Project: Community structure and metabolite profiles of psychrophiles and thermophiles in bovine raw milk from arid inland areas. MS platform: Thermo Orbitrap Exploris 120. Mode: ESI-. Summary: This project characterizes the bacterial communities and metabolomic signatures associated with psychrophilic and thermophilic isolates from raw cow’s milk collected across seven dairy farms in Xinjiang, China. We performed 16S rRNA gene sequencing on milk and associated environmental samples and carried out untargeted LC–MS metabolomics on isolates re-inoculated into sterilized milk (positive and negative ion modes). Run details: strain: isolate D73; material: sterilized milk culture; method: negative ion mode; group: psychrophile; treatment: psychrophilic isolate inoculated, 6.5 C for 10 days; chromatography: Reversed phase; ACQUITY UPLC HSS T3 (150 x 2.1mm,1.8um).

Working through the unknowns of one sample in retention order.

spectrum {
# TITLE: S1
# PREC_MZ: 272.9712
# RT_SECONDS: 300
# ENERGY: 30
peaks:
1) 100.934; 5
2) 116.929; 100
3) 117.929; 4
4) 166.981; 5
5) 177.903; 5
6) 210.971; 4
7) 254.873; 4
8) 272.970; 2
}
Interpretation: Likely inorganic or metal-containing ion. (p = 0.80) The spectrum may be mixed.

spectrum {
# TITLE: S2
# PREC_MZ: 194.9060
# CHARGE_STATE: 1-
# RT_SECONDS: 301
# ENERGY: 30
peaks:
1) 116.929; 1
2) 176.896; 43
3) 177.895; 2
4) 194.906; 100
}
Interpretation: Likely inorganic or metal-containing ion. (p = 0.80)

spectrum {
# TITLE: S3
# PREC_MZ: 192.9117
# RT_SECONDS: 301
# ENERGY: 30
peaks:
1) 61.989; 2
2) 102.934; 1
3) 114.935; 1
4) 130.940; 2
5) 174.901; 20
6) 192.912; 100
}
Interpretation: Likely inorganic or metal-containing ion. (p = 0.80)

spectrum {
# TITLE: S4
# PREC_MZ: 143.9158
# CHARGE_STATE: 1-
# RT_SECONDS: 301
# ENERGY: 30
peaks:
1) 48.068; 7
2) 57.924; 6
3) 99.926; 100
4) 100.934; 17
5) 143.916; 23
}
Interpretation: Likely inorganic or metal-containing ion. (p = 0.65)

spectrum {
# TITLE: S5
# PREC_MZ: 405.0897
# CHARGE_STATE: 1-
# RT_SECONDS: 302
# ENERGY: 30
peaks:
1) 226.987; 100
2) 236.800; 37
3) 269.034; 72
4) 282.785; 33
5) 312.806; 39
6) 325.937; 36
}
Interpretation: Likely inorganic or metal-containing ion. (p = 0.65)

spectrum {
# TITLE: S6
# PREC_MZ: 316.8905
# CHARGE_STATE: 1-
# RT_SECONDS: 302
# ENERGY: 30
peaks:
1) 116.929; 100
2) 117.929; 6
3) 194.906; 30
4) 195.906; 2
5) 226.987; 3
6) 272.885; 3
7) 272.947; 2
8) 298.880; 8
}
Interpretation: Likely inorganic or metal-containing ion. (p = 0.80)

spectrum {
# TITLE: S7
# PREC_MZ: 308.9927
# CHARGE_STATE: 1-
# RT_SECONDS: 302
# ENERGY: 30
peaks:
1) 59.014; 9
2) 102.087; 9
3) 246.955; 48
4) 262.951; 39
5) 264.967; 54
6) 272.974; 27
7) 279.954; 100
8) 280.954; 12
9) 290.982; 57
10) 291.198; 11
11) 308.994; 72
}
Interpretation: Likely inorganic or metal-containing ion. (p = 0.80)

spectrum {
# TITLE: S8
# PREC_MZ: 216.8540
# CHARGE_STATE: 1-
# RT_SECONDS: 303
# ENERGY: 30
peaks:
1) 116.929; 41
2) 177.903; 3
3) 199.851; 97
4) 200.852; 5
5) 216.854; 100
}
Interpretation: Likely inorganic or metal-containing ion. (p = 0.80)

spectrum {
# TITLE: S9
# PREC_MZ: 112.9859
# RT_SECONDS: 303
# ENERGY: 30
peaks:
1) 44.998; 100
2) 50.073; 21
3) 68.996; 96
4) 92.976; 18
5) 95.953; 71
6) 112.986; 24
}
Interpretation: The ion is C2F3O2-. Much of the strong signal is not assigned to this ion.

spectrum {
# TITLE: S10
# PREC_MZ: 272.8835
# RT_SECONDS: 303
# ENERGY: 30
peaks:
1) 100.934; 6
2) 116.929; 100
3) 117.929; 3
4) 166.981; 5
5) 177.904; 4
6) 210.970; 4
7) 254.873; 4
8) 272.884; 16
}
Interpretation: Likely inorganic or metal-containing ion. (p = 0.80)

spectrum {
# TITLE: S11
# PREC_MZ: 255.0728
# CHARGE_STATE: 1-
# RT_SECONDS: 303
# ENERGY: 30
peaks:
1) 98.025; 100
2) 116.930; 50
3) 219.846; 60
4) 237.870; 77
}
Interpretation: Best ion formula, uncertain: C8H15O9-. Another ion of the same compound would help confirm this.

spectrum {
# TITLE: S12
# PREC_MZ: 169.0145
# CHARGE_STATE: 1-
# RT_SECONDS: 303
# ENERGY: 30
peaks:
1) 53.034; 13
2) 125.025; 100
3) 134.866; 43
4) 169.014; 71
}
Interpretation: Likely formula C7H6O5 ([M-H]-, ion C7H5O5-). (p = 0.89).
Structure candidates for C7H6O5 [M-H]-, most likely first: 0.30 Phloroglucinol carboxylic acid, O=C(O)c1c(O)cc(O)cc1O; 0.10 Gallic acid, O=C(O)c1cc(O)c(O)c(O)c1; 0.60 something else
Peak assignments: 169.014: C7H5O5- (precursor); 125.025: C6H5O3- (CO2 lost)

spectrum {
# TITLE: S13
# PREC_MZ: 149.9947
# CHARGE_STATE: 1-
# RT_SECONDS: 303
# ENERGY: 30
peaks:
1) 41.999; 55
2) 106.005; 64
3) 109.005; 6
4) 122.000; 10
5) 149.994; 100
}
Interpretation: Likely formula C5HN3O3 ([M-H]-, ion C5N3O3-). (p = 0.82).
Structure candidates for C5HN3O3 [M-H]-, most likely first: 0.16 [1,3]oxazolo[5,4-d]pyrimidine-2,5-dione, O=C1N=CC2=NC(=O)OC2=N1; 0.06 pyrrolo[3,4-d]imidazole-2,4,6-trione, O=c1nc2c(=O)[nH]c(=O)c-2n1; 0.78 something else
Peak assignments: 149.994: C5N3O3- (precursor); 122.000: C4N3O2- (CO lost); 106.005: C4N3O- (CO2 lost)

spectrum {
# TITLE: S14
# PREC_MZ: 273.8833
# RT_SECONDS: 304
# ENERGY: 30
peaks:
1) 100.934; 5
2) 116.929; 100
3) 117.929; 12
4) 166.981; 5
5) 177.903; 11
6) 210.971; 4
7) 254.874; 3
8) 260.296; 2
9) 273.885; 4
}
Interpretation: Likely inorganic or metal-containing ion. (p = 0.80)

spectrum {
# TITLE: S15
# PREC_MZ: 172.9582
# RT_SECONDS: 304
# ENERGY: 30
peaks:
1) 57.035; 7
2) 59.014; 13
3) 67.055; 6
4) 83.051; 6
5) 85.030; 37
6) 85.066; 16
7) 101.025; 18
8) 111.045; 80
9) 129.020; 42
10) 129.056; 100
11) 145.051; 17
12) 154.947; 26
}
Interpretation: Unassigned. The spectrum may be mixed.

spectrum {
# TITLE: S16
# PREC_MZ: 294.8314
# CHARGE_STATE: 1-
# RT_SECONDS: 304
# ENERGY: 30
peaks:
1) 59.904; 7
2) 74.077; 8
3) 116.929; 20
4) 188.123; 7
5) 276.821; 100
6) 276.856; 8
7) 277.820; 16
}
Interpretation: Likely inorganic or metal-containing ion. (p = 0.80)

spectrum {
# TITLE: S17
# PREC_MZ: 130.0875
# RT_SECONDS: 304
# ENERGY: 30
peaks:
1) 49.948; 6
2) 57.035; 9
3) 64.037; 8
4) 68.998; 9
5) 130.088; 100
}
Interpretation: Likely formula C6H13NO2 ([M-H]-, ion C6H12NO2-). (p = 0.82).
Peak assignments: 130.088: C6H12NO2- (precursor); 68.998: C3HO2- (C3H11N lost); 57.035: C3H5O- (C3H7NO lost)

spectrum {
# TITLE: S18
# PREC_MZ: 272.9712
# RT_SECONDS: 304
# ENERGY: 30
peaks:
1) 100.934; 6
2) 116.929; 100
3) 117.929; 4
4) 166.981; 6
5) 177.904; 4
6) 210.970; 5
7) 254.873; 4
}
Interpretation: Likely inorganic or metal-containing ion. (p = 0.80) The spectrum may be mixed.

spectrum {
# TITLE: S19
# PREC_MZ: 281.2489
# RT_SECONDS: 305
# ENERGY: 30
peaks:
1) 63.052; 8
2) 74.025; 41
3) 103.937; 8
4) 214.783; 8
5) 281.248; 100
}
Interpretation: Best ion formula, uncertain: C18H33O2-. May be an in-source fragment.

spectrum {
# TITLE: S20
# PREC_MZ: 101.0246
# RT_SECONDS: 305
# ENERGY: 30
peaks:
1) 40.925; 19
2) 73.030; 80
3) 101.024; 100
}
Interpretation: The ion is C4H5O3-. This scan alone may not settle the call. (p = 0.97) The spectrum may be mixed.
Peak assignments: 101.024: C4H5O3- (precursor); 73.030: C3H5O2- (CO lost)

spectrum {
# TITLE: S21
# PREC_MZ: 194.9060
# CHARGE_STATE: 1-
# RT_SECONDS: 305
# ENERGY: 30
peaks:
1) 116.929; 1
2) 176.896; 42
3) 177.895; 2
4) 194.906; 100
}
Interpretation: Likely inorganic or metal-containing ion. (p = 0.80)

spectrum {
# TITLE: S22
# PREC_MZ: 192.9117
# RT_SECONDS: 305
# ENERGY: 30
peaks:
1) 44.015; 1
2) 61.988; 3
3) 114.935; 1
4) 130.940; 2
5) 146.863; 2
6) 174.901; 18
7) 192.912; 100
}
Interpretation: Likely inorganic or metal-containing ion. (p = 0.80)
